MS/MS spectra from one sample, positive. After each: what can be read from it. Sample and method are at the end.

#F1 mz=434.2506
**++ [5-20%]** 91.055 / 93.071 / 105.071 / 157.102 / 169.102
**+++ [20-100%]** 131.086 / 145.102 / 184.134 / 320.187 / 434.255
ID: Small ions: 169.102 C13H13+, 157.102 C12H13+, 145.102 C11H13+, 131.086 C10H11+, 105.071 C8H9+, 93.071 C7H9+, 91.055 C7H7+. Commonly read as 91.055 (benzyl or tropylium), though other structures fit. Observed at 5.7 min.

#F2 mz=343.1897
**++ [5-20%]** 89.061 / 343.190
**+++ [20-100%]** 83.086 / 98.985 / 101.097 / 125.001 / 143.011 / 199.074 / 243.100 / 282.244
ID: [M+H]+ of C14H31O7P; best candidate, uncertain: bis(2-butoxyethyl) 2-hydroxyethyl phosphate, CCCCOCCOP(=O)(OCCO)OCCOCCCC. Likely class: Organic phosphoric acids and derivatives. Observed at 5.7 min.
Assigned peaks: 83.086 C6H11+ | 89.061 C4H9O2+ | 98.985 H4O4P+ | 101.097 C6H13O+ | 125.001 C2H6O4P+ | 143.011 C2H8O5P+ | 199.074 C6H16O5P+ | 243.100 C8H20O6P+ | 343.190 C14H32O7P+ precursor
Possible structures for C14H31O7P [M+H]+ (probability): 0.61 bis(2-butoxyethyl) 2-hydroxyethyl phosphate, CCCCOCCOP(=O)(OCCO)OCCOCCCC | 0.05 CCCCOCCOCCOP(=O)(O)OCCOCCCC (in silico) | 0.34 not listed

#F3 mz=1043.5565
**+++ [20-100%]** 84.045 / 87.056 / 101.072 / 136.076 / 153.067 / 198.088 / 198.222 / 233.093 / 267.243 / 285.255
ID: Ion C48H75N12O14+, likely [M+H]+ of C48H74N12O14; structure open. Observed at 5.7 min.
Assigned peaks: 84.045 C4H6NO+ | 87.056 C3H7N2O+ | 101.072 C4H9N2O+ | 136.076 C8H10NO+ | 153.067 C7H9N2O2+ | 198.088 C8H12N3O3+ | 198.222 C13H28N+ | 233.093 C12H13N2O3+ | 285.255 C16H33N2O2+
Possible structures for C48H74N12O14 [M+H]+ (probability): 0.06 CCCCCCCCCCCC1CC(O)=NC(CC(N)=O)C(O)=NC(Cc2ccc(O)cc2)C(O)=NC(CC(N)=O)C(O)=NC(CCC(N)=O)C(=O)N2CCCC2C(O)=NC(CC(N)=O)C(O)=NC(CO)C(O)=N1 | 0.04 CCCCCCCCCCCCC1NC(=O)C(CO)NC(=O)C(CC(N)=O)NC(=O)C2CCCN2C(=O)C(CCC(N)=O)NC(=O)C(CC(N)=O)NC(=O)C(Cc2ccc(O)cc2)NC(=O)C(CC(N)=O)NC1=O | 0.90 not listed

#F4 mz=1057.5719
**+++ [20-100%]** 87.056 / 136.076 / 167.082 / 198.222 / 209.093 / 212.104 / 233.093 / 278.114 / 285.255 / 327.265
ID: Tentatively C-15 iturin A, CCC(C)CCCCCCCCC1CC(=O)NC(CC(N)=O)C(=O)NC(Cc2ccc(O)cc2)C(=O)NC(CC(N)=O)C(=O)NC(CCC(N)=O)C(=O)N2CCCC2C(=O)NC(CC(N)=O)C(=O)NC(CO)C(=O)N1 or a related isomer (C49H76N12O14, [M+H]+). Observed at 5.8 min.
Assigned peaks: 87.056 C3H7N2O+ | 136.076 C8H10NO+ | 167.082 C8H11N2O2+ | 198.222 C13H28N+ | 209.093 C10H13N2O3+ | 212.104 C9H14N3O3+ | 233.093 C12H13N2O3+ | 278.114 C13H16N3O4+ | 285.255 C16H33N2O2+ | 327.265 C18H35N2O3+
Possible structures for C49H76N12O14 [M+H]+ (probability): 0.16 Iturin A-4, CC(C)CCCCCCCCCC1CC(O)=NC(CC(N)=O)C(O)=NC(Cc2ccc(O)cc2)C(O)=NC(CC(N)=O)C(O)=NC(CCC(N)=O)C(=O)N2CCCC2C(O)=NC(CC(N)=O)C(O)=NC(CO)C(O)=N1 | 0.06 C-15 iturin A, CCC(C)CCCCCCCCC1CC(=O)NC(CC(N)=O)C(=O)NC(Cc2ccc(O)cc2)C(=O)NC(CC(N)=O)C(=O)NC(CCC(N)=O)C(=O)N2CCCC2C(=O)NC(CC(N)=O)C(=O)NC(CO)C(=O)N1 | 0.78 not listed

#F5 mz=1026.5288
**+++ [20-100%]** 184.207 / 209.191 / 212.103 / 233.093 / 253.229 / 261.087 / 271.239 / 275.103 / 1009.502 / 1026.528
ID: Ion formula probably C48H72N11O14+. Observed at 5.8 min.
Assigned peaks: 184.207 C12H26N+ | 209.191 C14H25O+ | 212.103 C9H14N3O3+ | 233.093 C12H13N2O3+ | 253.229 C15H29N2O+ | 261.087 C13H13N2O4+ | 271.239 C15H31N2O2+ | 275.103 C14H15N2O4+ | 1009.502 C48H69N10O14+ (loss of NH3) | 1026.528 C48H72N11O14+ precursor

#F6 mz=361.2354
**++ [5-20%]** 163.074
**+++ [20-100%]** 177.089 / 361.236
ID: Tentative formulas, best first: C20H34NaO4+ 0.19. Observed at 5.9 min.

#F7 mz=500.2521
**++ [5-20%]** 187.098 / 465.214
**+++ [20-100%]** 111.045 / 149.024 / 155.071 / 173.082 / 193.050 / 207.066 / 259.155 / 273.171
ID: Tentative formulas, best first: C24H38NO10+ 0.53. The first would be C24H34O10 as [M+NH4]+. If C24H38NO10+: peaks explained: 465.214 C24H33O9+, 273.171 C14H25O5+, 259.155 C13H23O5+, 207.066 C11H11O4+, 193.050 C10H9O4+, 187.098 C9H15O4+, 173.082 C8H13O4+, 155.071 C8H11O3+, 149.024 C8H5O3+, 111.045 C6H7O2+. Observed at 5.9 min.

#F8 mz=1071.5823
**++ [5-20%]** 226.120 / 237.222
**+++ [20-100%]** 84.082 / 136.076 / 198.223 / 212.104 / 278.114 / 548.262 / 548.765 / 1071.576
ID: Tentatively CCC(C)CCCCCCCCCC1CC(=O)NC(CC(N)=O)C(=O)NC(Cc2ccc(O)cc2)C(=O)NC(CC(N)=O)C(=O)NC(CCC(N)=O)C(=O)N2CCCC2C(=O)NC(CO)C(=O)NC(CC(N)=O)C(=O)N1 or a related isomer (C50H78N12O14, [M+H]+). Observed at 5.9 min.
Assigned peaks: 84.082 C5H10N+ | 136.076 C8H10NO+ | 198.223 C13H28N+ | 212.104 C9H14N3O3+ | 226.120 C10H16N3O3+ | 237.222 C16H29O+ | 278.114 C13H16N3O4+ | 1071.576 C50H79N12O14+ precursor

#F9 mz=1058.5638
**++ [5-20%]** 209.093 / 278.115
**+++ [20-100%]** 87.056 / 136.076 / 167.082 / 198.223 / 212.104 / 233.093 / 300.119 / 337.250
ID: Small ions: 167.082 C8H11N2O2+, 136.076 C8H10NO+, 87.056 C3H7N2O+. Commonly read as 136.076 (tyrosine immonium), though other structures fit. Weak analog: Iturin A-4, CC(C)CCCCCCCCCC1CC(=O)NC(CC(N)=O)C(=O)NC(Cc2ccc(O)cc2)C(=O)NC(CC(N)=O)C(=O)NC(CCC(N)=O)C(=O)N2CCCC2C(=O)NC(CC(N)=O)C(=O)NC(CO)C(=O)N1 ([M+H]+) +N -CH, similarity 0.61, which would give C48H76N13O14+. Observed at 6.0 min.

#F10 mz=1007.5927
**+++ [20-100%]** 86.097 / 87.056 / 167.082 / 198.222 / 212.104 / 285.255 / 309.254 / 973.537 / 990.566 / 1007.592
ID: Precursor loses NH3 to 990.566. Small ions: 167.082 C8H11N2O2+, 87.056 C3H7N2O+, 86.097 C5H12N+. Observed at 6.0 min.

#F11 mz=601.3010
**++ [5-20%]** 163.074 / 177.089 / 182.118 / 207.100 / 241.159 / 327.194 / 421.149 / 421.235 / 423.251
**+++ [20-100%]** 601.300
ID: Unassigned. Observed at 6.0 min.

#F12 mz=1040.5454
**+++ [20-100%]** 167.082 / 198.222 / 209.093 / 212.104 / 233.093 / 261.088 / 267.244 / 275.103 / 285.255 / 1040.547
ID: Ion formula probably C49H74N11O14+. Observed at 6.0 min.
Assigned peaks: 167.082 C8H11N2O2+ | 198.222 C13H28N+ | 209.093 C10H13N2O3+ | 212.104 C9H14N3O3+ | 233.093 C12H13N2O3+ | 261.088 C13H13N2O4+ | 267.244 C16H31N2O+ | 275.103 C14H15N2O4+ | 285.255 C16H33N2O2+ | 1040.547 C49H74N11O14+ precursor

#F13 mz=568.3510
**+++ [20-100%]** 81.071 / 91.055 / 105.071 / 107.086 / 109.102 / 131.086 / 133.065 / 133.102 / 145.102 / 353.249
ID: Ion C30H50NO9+, likely [M+NH4]+ of C30H46O9; structure open. Observed at 6.1 min.
Assigned peaks: 81.071 C6H9+ | 91.055 C7H7+ | 105.071 C8H9+ | 107.086 C8H11+ | 109.102 C8H13+ | 131.086 C10H11+ | 133.065 C9H9O+ | 133.102 C10H13+ | 145.102 C11H13+

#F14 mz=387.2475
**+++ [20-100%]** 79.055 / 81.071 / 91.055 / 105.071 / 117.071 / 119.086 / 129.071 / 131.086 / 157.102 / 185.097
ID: Small ions: 157.102 C12H13+, 131.086 C10H11+, 129.071 C10H9+, 119.086 C9H11+, 117.071 C9H9+, 105.071 C8H9+, 91.055 C7H7+, 81.071 C6H9+, 79.055 C6H7+. Commonly read as 91.055 (benzyl or tropylium), though other structures fit. Tentative formulas, best first: C23H35N2OS+ 0.26. Observed at 6.1 min.

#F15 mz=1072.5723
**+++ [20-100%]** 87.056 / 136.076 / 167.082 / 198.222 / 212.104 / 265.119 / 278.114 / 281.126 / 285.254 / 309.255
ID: Ion C50H78N11O15+, likely [M+H]+ of C50H77N11O15; structure open. Observed at 6.1 min.
Assigned peaks: 87.056 C3H7N2O+ | 136.076 C8H10NO+ | 167.082 C8H11N2O2+ | 198.222 C13H28N+ | 212.104 C9H14N3O3+ | 265.119 C13H17N2O4+ | 278.114 C13H16N3O4+ | 281.126 C12H17N4O4+ | 285.254 C16H33N2O2+ | 309.255 C18H33N2O2+
Possible structures for C50H77N11O15 [M+H]+ (probability): 0.14 Iturin C3, CC(C)CCCCCCCCCCC1CC(=O)NC(CC(=O)O)C(=O)NC(Cc2ccc(O)cc2)C(=O)NC(CC(N)=O)C(=O)NC(CCC(N)=O)C(=O)N2CCCC2C(=O)NC(CC(N)=O)C(=O)NC(CO)C(=O)N1 | 0.11 Bacillomycin F3, CC(C)CCCCCCCCCCC1N=C(O)C(C(C)O)N=C(O)C(CC(N)=O)N=C(O)C2CCCN2C(=O)C(CCC(=O)O)N=C(O)C(CC(N)=O)N=C(O)C(Cc2ccc(O)cc2)N=C(O)C(CC(N)=O)N=C1O | 0.09 Bacillomycin F4, CCCCCCCCCCCCCC1N=C(O)C(C(C)O)N=C(O)C(CC(N)=O)N=C(O)C2CCCN2C(=O)C(CCC(=O)O)N=C(O)C(CC(N)=O)N=C(O)C(Cc2ccc(O)cc2)N=C(O)C(CC(N)=O)N=C1O | 0.66 not listed

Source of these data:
Listed for the study as a whole: Epicoccum, Bacillus
Instrument: Q Exactive
Preparation in this study: Crude extracts of 1 L cultures grown for 1 week; analysed on a Q Exactive mass spectrometer.
Study design: Crude extracts of fungal and bacterial strains isolated from citrus trees under high citrus greening (HLB) pressure were profiled by LC-MS. All strains inhibited Liberibacter crescens in vitro. The design has no replicated comparison groups.
Material: crude extract of culture
Time: 1 week
Data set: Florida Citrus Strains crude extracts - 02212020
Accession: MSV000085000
